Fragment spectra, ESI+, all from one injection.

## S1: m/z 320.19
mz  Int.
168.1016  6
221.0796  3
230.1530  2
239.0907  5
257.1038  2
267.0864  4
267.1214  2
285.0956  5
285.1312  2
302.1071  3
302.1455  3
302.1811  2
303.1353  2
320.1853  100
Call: No formula scored well. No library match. It comes off at 3.0 min.

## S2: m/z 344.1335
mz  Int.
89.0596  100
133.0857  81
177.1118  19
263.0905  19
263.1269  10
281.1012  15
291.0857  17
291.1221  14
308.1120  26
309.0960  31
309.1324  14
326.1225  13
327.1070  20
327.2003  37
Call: Fragments with one fitting formula: 89.0596 C4H9O2+. Commonly read as 89.0596 (polyethylene glycol unit), though other structures fit. No formula scored well. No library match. It comes off at 3.0 min.

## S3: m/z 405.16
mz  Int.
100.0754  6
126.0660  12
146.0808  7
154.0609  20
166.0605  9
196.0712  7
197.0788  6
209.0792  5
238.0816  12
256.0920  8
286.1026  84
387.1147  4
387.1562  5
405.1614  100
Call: Fragments with one fitting formula: 166.0605 C7H8N3O2+, 154.0609 C6H8N3O2+, 146.0808 C6H12NO3+, 126.0660 C5H8N3O+, 100.0754 C5H10NO+. No formula scored well. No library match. It comes off at 3.0 min.

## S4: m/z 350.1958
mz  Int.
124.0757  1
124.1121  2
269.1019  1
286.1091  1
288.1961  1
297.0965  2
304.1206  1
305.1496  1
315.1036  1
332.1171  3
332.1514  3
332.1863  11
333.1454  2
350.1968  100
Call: Fragments with one fitting formula: 124.1121 C8H14N+, 124.0757 C7H10NO+. No formula scored well. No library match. It comes off at 3.0 min.

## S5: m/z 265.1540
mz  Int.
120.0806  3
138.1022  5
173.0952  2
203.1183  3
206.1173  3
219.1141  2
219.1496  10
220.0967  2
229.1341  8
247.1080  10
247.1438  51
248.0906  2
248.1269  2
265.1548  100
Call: Fragments with one fitting formula: 120.0806 C8H10N+. No formula scored well. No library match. It comes off at 3.0 min.

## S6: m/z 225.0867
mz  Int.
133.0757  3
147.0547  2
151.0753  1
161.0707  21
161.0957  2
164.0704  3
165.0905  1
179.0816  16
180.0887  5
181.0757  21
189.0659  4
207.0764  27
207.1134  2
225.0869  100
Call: Fragments with one fitting formula: 147.0547 C8H7N2O+, 133.0757 C8H9N2+. No formula scored well. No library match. It comes off at 3.0 min.

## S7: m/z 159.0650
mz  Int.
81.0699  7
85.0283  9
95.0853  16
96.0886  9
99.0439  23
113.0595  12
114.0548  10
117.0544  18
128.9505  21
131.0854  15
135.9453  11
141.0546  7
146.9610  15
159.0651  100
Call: Fragments with one fitting formula: 141.0546 C7H9O3+, 117.0544 C5H9O3+, 114.0548 C5H8NO2+, 113.0595 C6H9O2+, 99.0439 C5H7O2+, 85.0283 C4H5O2+, 81.0699 C6H9+. No formula scored well. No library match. It comes off at 3.0 min.

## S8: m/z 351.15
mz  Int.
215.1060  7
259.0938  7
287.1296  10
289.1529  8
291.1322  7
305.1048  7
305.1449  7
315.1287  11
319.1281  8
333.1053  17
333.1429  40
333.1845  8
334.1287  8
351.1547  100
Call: Likely metal adduct ion. Confidence 0.57. It comes off at 3.1 min.

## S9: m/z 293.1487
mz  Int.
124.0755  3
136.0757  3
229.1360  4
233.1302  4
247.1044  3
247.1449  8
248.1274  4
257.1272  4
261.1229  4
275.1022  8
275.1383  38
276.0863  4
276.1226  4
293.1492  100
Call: Fragments with one fitting formula: 136.0757 C8H10NO+, 124.0755 C7H10NO+. No formula scored well. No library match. It comes off at 3.1 min.

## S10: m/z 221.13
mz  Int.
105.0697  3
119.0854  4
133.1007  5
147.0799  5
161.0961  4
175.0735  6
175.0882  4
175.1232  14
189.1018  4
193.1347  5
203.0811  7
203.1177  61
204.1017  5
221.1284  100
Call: Fragments with one fitting formula: 119.0854 C9H11+, 105.0697 C8H9+. No formula scored well. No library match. It comes off at 3.1 min.

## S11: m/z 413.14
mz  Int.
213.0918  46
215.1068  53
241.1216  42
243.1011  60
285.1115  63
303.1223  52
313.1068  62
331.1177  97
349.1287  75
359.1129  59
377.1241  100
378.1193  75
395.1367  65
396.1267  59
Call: Probably not a sample metabolite as such: calcium adduct ion, CaC14H31NO8S+. Confidence 0.86. It comes off at 3.1 min.

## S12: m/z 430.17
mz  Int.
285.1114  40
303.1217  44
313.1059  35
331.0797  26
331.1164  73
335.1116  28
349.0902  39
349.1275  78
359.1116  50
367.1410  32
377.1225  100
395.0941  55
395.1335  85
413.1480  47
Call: No formula scored well. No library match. It comes off at 3.1 min.

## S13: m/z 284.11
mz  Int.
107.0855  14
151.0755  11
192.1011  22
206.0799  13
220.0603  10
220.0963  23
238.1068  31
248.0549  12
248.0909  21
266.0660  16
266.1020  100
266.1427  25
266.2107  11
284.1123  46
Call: Fragments with one fitting formula: 107.0855 C8H11+. No formula scored well. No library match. It comes off at 3.1 min.

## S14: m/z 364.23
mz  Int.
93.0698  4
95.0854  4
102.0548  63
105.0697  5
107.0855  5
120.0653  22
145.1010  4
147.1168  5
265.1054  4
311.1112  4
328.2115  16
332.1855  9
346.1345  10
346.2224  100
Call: Fragments with one fitting formula: 147.1168 C11H15+, 120.0653 C4H10NO3+, 107.0855 C8H11+, 102.0548 C4H8NO2+. No formula scored well. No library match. It comes off at 3.1 min.

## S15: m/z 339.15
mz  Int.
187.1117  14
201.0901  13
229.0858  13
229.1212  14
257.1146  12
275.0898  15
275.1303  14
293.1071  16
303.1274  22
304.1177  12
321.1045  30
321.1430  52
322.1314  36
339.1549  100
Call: No formula scored well. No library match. It comes off at 3.1 min.
